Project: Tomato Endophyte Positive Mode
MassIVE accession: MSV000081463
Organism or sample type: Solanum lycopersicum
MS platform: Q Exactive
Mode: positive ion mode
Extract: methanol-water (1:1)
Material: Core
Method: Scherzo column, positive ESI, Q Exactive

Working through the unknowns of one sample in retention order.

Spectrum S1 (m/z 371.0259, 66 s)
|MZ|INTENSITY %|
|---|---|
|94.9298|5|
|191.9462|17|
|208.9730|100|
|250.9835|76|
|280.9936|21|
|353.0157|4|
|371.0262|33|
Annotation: Likely inorganic or metal-containing ion. Confidence 0.80.

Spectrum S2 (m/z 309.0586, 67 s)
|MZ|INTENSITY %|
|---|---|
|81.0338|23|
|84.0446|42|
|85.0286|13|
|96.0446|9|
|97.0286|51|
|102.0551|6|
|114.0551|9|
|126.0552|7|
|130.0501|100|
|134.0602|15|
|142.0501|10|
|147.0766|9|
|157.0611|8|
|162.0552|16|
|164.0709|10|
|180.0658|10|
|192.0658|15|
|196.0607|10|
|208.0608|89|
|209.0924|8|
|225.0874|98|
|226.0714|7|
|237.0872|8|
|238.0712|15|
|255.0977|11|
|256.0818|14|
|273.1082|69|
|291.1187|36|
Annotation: Small ions: 157.0611 C6H9N2O3+, 147.0766 C5H11N2O3+, 142.0501 C6H8NO3+, 130.0501 C5H8NO3+, 126.0552 C6H8NO2+, 114.0551 C5H8NO2+, 102.0551 C4H8NO2+, 97.0286 C5H5O2+, 96.0446 C5H6NO+, 85.0286 C4H5O2+, 84.0446 C4H6NO+, 81.0338 C5H5O+. No confident formula. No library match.

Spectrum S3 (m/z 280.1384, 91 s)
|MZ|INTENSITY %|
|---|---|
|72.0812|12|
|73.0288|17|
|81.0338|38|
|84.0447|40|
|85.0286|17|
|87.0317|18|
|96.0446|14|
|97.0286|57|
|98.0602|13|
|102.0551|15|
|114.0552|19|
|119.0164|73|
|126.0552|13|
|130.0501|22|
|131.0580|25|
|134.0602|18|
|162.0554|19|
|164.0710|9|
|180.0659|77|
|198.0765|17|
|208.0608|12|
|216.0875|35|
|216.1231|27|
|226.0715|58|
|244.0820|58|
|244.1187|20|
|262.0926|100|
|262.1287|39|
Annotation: Likely formula C11H21NO7 ([M+H]+, ion C11H22NO7+). Confidence 0.93.
Peaks:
262.1287 = C11H20NO6+ loss of H2O
244.1187 = C11H18NO5+ loss of 2 H2O
216.1231 = C10H18NO4+ loss of CH2O2 + H2O
216.0875 = C9H14NO5+ loss of C2H8O2
198.0765 = C9H12NO4+ loss of C2H10O3
180.0659 = C9H10NO3+ loss of C2H12O4
164.0710 = C9H10NO2+ loss of C2H12O5
162.0554 = C9H8NO2+ loss of C2H14O5
134.0602 = C8H8NO+ loss of C3H14O6
130.0501 = C5H8NO3+ loss of C6H14O4
126.0552 = C6H8NO2+ loss of C5H14O5
114.0552 = C5H8NO2+ loss of C6H14O5
102.0551 = C4H8NO2+ loss of C7H14O5
98.0602 = C5H8NO+ loss of C6H14O6
97.0286 = C5H5O2+ loss of C6H17NO5
96.0446 = C5H6NO+ loss of C6H16O6
85.0286 = C4H5O2+ loss of C7H17NO5
84.0447 = C4H6NO+ loss of C7H16O6
81.0338 = C5H5O+ loss of C6H17NO6
73.0288 = C3H5O2+
72.0812 = C4H10N+

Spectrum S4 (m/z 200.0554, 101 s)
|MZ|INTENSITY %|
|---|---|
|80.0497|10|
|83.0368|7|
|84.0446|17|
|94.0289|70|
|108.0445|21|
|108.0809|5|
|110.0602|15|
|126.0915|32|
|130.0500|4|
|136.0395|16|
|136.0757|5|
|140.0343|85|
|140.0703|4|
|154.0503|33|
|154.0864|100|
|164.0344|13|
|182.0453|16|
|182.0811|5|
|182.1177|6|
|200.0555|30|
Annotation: Ion formula C8H10NO5+; adduct and structure open. Confidence 1.00.
Peaks:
200.0555 = C8H10NO5+ precursor
182.0453 = C8H8NO4+ loss of H2O
164.0344 = C8H6NO3+ loss of 2 H2O
154.0503 = C7H8NO3+ loss of CH2O2
140.0343 = C6H6NO3+ loss of C2H4O2
136.0395 = C7H6NO2+ loss of CH2O2 + H2O
130.0500 = C5H8NO3+ loss of C3H2O2
110.0602 = C6H8NO+ loss of C2H2O4
108.0445 = C6H6NO+ loss of C2H4O4
94.0289 = C5H4NO+ loss of C3H6O4
84.0446 = C4H6NO+ loss of C4H4O4
80.0497 = C5H6N+ loss of C3H4O5

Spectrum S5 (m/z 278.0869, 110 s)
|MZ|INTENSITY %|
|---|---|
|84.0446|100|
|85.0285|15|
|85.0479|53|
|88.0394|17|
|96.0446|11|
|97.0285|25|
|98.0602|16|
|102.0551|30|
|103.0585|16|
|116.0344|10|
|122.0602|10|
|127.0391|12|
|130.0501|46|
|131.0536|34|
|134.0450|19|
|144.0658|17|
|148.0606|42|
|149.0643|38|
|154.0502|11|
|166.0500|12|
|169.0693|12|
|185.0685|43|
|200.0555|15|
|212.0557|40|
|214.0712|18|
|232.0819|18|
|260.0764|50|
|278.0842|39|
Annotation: Tentative composition C10H16NO8+. Confidence 0.69.
Peaks:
278.0842 = C10H16NO8+ precursor
260.0764 = C10H14NO7+ loss of H2O
232.0819 = C9H14NO6+ loss of CH2O2
214.0712 = C9H12NO5+ loss of CH2O2 + H2O
212.0557 = C9H10NO5+ loss of CH6O3
200.0555 = C8H10NO5+ loss of C2H6O3
185.0685 = C8H11NO4+•
166.0500 = C8H8NO3+ loss of C2H8O5
154.0502 = C7H8NO3+ loss of C3H8O5
148.0606 = C5H10NO4+ loss of C5H6O4
144.0658 = C6H10NO3+ loss of C4H6O5
134.0450 = C4H8NO4+ loss of C6H8O4
130.0501 = C5H8NO3+ loss of C5H8O5
127.0391 = C6H7O3+ loss of C4H9NO5
122.0602 = C7H8NO+ loss of C3H8O7
116.0344 = C4H6NO3+ loss of C6H10O5
102.0551 = C4H8NO2+ loss of C6H8O6
98.0602 = C5H8NO+ loss of C5H8O7
97.0285 = C5H5O2+ loss of C5H11NO6
96.0446 = C5H6NO+ loss of C5H10O7
88.0394 = C3H6NO2+ loss of C7H10O6
85.0285 = C4H5O2+ loss of C6H11NO6
84.0446 = C4H6NO+ loss of C6H10O7

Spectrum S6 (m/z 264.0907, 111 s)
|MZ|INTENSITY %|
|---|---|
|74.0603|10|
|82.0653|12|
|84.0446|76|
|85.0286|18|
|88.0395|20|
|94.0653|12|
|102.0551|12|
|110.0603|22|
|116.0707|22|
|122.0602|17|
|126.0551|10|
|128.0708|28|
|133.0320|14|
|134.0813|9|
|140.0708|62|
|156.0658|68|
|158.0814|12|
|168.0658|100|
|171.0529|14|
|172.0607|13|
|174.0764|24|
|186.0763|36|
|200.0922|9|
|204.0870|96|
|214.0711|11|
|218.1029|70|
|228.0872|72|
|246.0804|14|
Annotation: [M+H]+ of C9H14N2O7; best candidate, uncertain: Glutamylaspartate, NC(CCC(=O)NC(CC(=O)O)C(=O)O)C(=O)O. Likely class: Carboxylic acids and derivatives. The selected precursor is its M+1 isotope peak. Confidence 0.61.

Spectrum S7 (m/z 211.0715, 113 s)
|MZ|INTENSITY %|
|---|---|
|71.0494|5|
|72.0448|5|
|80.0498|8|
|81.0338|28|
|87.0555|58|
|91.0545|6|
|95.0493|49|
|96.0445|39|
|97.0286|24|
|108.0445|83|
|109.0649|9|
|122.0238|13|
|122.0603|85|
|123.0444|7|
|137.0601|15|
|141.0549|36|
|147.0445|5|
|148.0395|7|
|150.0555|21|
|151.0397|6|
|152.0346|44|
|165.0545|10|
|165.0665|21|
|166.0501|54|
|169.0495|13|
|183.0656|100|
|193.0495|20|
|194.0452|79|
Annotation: Ion formula C9H11N2O4+; adduct and structure open. Confidence 0.99.
Peaks:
194.0452 = C9H8NO4+ loss of NH3
169.0495 = C8H9O4+ loss of CH2N2
166.0501 = C8H8NO3+ loss of CH3NO
165.0665 = C8H9N2O2+ loss of CH2O2
152.0346 = C7H6NO3+ loss of C2H5NO
151.0397 = C8H7O3+ loss of CH4N2O
150.0555 = C8H8NO2+ loss of CH3NO2
148.0395 = C8H6NO2+ loss of CH5NO2
141.0549 = C7H9O3+ loss of C2H2N2O
137.0601 = C8H9O2+ loss of CH2N2O2
123.0444 = C7H7O2+ loss of C2H4N2O2
122.0603 = C7H8NO+ loss of C2H3NO3
122.0238 = C6H4NO2+ loss of C3H7NO2
109.0649 = C7H9O+ loss of C2H2N2O3
108.0445 = C6H6NO+ loss of C3H5NO3
97.0286 = C5H5O2+ loss of C4H6N2O2
96.0445 = C5H6NO+ loss of C4H5NO3
95.0493 = C6H7O+ loss of C3H4N2O3
91.0545 = C7H7+ loss of C2H4N2O4
87.0555 = C3H7N2O+ loss of C6H4O3
81.0338 = C5H5O+ loss of C4H6N2O3
80.0498 = C5H6N+ loss of C4H5NO4
72.0448 = C3H6NO+ loss of C6H5NO3
71.0494 = C4H7O+ loss of C5H4N2O3

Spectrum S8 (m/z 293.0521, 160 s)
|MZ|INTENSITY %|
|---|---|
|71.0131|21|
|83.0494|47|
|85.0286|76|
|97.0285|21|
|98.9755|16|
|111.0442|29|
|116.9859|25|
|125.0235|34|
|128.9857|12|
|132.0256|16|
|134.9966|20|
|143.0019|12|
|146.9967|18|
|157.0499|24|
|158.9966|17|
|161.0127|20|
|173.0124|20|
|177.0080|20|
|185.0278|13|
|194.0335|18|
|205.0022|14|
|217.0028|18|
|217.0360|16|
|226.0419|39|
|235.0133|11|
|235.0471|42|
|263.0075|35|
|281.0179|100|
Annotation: Small ions: 157.0499 C7H9O4+, 125.0235 C6H5O3+, 111.0442 C6H7O2+, 97.0285 C5H5O2+, 85.0286 C4H5O2+, 83.0494 C5H7O+, 71.0131 C3H3O2+. No confident formula. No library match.

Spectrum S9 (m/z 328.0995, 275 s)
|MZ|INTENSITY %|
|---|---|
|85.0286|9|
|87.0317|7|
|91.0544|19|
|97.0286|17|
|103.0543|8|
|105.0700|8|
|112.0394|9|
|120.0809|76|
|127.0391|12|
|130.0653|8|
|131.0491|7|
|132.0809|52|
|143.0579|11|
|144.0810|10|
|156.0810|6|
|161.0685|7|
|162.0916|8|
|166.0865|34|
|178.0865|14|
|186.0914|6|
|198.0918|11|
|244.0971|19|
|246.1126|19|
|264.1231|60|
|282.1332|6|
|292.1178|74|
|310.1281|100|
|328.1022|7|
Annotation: Small ions: 156.0810 C11H10N+, 144.0810 C10H10N+, 132.0809 C9H10N+, 130.0653 C9H8N+, 127.0391 C6H7O3+, 120.0809 C8H10N+, 112.0394 C5H6NO2+, 105.0700 C8H9+, 103.0543 C8H7+, 97.0286 C5H5O2+, 91.0544 C7H7+, 85.0286 C4H5O2+. No confident formula. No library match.

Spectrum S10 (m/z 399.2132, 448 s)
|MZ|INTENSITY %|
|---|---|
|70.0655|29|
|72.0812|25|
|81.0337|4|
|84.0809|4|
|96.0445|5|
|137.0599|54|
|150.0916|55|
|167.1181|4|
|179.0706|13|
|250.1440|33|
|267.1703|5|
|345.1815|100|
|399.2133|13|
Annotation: Tentative composition C19H31N2O7+. This ion alone may not settle the call. Confidence 0.79.
Peaks:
399.2133 = C19H31N2O7+ precursor
345.1815 = C19H25N2O4+ loss of 3 H2O
267.1703 = C14H23N2O3+ loss of C5H8O4
250.1440 = C14H20NO3+ loss of C5H11NO4
179.0706 = C10H11O3+
167.1181 = C9H15N2O+
150.0916 = C9H12NO+
137.0599 = C8H9O2+
96.0445 = C5H6NO+
84.0809 = C5H10N+
81.0337 = C5H5O+
72.0812 = C4H10N+
70.0655 = C4H8N+

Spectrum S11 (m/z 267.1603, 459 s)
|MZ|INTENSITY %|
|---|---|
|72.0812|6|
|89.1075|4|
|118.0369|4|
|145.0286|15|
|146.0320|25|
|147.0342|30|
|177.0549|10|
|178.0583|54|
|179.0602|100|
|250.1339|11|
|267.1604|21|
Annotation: Neutral losses: NH3 to 250.1339. Small ions: 72.0812 C4H10N+. No confident formula. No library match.

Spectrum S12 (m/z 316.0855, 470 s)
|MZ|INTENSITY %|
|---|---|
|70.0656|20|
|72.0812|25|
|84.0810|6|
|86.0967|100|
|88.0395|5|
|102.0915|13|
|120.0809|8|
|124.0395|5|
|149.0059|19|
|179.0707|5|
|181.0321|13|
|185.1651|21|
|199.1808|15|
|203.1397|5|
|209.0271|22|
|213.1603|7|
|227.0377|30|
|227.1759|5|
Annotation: Ranked ion formulas (unconfirmed): C13H18NO6S+, score 0.55. The first would be C13H17NO6S as [M+H]+. Under C13H18NO6S+: peaks explained: 227.0377 C10H11O4S+, 209.0271 C10H9O3S+, 181.0321 C9H9O2S+, 179.0707 C10H11O3+, 149.0059 C8H5OS+, 124.0395 C6H6NO2+, 120.0809 C8H10N+, 102.0915 C5H12NO+, 88.0395 C3H6NO2+, 86.0967 C5H12N+, 84.0810 C5H10N+, 72.0812 C4H10N+, 70.0656 C4H8N+. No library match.

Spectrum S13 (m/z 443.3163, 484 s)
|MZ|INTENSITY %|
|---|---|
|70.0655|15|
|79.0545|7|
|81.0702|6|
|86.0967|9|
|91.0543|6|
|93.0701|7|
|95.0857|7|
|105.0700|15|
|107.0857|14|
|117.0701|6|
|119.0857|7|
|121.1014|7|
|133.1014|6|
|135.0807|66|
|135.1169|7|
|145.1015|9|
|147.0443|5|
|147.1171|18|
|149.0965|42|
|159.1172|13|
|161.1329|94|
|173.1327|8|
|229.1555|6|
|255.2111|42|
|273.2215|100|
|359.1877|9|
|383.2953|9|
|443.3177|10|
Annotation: Small ions: 173.1327 C13H17+, 161.1329 C12H17+, 159.1172 C12H15+, 149.0965 C10H13O+, 147.1171 C11H15+, 145.1015 C11H13+, 135.1169 C10H15+, 135.0807 C9H11O+, 133.1014 C10H13+, 121.1014 C9H13+, 119.0857 C9H11+, 117.0701 C9H9+, 107.0857 C8H11+, 105.0700 C8H9+, 95.0857 C7H11+, 93.0701 C7H9+, 91.0543 C7H7+, 86.0967 C5H12N+, 81.0702 C6H9+, 79.0545 C6H7+, 70.0655 C4H8N+. No confident formula. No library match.

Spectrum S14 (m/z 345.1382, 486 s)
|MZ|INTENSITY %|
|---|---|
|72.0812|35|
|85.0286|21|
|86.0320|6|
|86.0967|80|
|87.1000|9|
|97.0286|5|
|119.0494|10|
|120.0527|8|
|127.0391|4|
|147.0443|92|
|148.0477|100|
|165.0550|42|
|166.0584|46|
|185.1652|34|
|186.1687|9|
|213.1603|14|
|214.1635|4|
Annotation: Small ions: 97.0286 C5H5O2+, 86.0967 C5H12N+, 85.0286 C4H5O2+, 72.0812 C4H10N+. No confident formula. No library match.

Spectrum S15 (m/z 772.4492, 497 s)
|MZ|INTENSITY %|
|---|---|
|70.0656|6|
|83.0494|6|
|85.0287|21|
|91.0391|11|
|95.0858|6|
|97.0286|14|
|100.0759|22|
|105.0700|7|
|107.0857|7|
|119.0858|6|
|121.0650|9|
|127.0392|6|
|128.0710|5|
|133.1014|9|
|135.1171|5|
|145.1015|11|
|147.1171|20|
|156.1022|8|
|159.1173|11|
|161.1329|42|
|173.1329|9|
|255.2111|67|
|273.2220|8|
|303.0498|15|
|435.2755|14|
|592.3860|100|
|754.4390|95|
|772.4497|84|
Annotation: Likely formula C39H65NO14 ([M+H]+, ion C39H66NO14+). Confidence 0.74.
Peaks:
772.4497 = C39H66NO14+ precursor
754.4390 = C39H64NO13+ loss of H2O
592.3860 = C33H54NO8+ loss of C6H12O6
435.2755 = C25H39O6+
303.0498 = C15H11O7+
273.2220 = C19H29O+
255.2111 = C19H27+
173.1329 = C13H17+
161.1329 = C12H17+
159.1173 = C12H15+
156.1022 = C8H14NO2+
147.1171 = C11H15+
145.1015 = C11H13+
135.1171 = C10H15+
133.1014 = C10H13+
128.0710 = C6H10NO2+
127.0392 = C6H7O3+
121.0650 = C8H9O+
119.0858 = C9H11+
107.0857 = C8H11+
105.0700 = C8H9+
100.0759 = C5H10NO+
97.0286 = C5H5O2+
95.0858 = C7H11+
91.0391 = C3H7O3+
85.0287 = C4H5O2+
83.0494 = C5H7O+
70.0656 = C4H8N+

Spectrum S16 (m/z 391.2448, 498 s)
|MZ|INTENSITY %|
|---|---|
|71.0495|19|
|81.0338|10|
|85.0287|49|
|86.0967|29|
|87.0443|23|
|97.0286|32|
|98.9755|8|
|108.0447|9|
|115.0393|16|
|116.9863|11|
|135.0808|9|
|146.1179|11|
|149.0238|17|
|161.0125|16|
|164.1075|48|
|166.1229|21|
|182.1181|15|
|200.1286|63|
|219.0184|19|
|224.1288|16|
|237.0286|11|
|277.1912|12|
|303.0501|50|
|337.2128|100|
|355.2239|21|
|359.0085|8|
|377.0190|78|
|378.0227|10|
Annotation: Neutral losses: 2 H2O to 355.2239, 3 H2O to 337.2128. Small ions: 166.1229 C10H16NO+, 164.1075 C10H14NO+, 146.1179 C7H16NO2+, 135.0808 C9H11O+, 115.0393 C5H7O3+, 108.0447 C6H6NO+, 97.0286 C5H5O2+, 87.0443 C4H7O2+, 86.0967 C5H12N+, 85.0287 C4H5O2+, 81.0338 C5H5O+, 71.0495 C4H7O+. No confident formula. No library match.

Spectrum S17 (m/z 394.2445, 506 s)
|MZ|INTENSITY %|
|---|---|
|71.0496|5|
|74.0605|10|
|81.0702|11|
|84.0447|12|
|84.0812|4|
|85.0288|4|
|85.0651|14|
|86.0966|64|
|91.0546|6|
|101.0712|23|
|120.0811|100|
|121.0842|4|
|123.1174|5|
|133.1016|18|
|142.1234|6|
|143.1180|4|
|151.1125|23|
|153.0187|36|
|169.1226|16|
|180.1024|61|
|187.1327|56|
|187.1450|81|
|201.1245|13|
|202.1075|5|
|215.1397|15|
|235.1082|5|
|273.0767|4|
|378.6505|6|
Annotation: Tentative composition C18H36NO8+. This scan alone may not settle the call. Confidence 0.87.
Peaks:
202.1075 = C9H16NO4+ loss of C9H20O4
187.1327 = C10H19O3+
180.1024 = C10H14NO2+
169.1226 = C10H17O2+
153.0187 = C7H5O4+
151.1125 = C10H15O+
133.1016 = C10H13+
123.1174 = C9H15+
91.0546 = C7H7+
85.0651 = C5H9O+
85.0288 = C4H5O2+
81.0702 = C6H9+
71.0496 = C4H7O+

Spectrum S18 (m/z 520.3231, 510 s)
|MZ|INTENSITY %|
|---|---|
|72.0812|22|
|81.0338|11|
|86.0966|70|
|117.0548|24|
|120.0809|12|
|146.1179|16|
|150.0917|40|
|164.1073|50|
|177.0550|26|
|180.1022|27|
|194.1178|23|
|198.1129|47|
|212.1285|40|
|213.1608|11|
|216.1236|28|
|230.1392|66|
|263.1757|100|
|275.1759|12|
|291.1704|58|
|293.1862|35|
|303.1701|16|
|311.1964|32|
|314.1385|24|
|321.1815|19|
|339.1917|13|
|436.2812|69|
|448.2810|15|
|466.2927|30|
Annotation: Neutral losses: 3 H2O to 466.2927. Small ions: 164.1073 C10H14NO+, 150.0917 C9H12NO+, 146.1179 C7H16NO2+, 120.0809 C8H10N+, 117.0548 C5H9O3+, 86.0966 C5H12N+, 81.0338 C5H5O+, 72.0812 C4H10N+. No confident formula. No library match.

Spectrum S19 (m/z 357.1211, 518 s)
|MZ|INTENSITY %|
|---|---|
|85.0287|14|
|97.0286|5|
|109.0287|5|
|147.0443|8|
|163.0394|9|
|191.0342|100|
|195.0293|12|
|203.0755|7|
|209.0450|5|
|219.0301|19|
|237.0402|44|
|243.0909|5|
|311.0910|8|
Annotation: Small ions: 97.0286 C5H5O2+, 85.0287 C4H5O2+. Ranked ion formulas (unconfirmed): C15H22N2O6P+, score 0.36; C16H22ClN2O5+, score 0.11. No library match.
